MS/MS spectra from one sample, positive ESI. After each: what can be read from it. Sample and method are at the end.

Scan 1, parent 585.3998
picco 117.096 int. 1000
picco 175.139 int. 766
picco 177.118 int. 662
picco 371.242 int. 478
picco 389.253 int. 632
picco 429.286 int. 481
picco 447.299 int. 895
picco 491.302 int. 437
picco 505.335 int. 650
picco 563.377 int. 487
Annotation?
Ion formula probably C30H58NaO9+. The call may need more than this one scan. RT = 8.5 min

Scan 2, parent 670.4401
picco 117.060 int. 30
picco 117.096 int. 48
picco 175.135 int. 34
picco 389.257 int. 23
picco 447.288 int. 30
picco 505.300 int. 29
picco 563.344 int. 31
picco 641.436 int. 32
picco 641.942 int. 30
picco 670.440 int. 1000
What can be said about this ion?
No formula scored well. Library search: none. RT = 8.5 min

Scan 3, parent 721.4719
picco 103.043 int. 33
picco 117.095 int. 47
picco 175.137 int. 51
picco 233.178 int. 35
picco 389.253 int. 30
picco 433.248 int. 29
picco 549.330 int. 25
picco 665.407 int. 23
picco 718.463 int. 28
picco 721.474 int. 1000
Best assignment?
Neutral losses: C4H8 to 665.407. No formula scored well. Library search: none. RT = 8.6 min

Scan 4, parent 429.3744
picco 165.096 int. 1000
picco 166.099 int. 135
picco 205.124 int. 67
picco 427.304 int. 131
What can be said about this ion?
Ion formula probably C29H49O2+. This scan alone may not settle the call. Some main peaks are unassigned, so the spectrum may be mixed. RT = 9.0 min

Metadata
Source: Mus musculus
Mass spectrometer: impact
Study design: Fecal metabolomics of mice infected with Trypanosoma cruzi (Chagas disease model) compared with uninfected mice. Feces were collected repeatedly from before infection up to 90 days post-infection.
Method: LC-MS C18 positive ESI, maXis Impact
Infection phase: post
Time: day 7 post-infection
Latitude and longitude as deposited: 32.84 N, 117.26 W
Health: healthy
Extract: 50% methanol
Treatment: uninfected control
Material: feces
Repository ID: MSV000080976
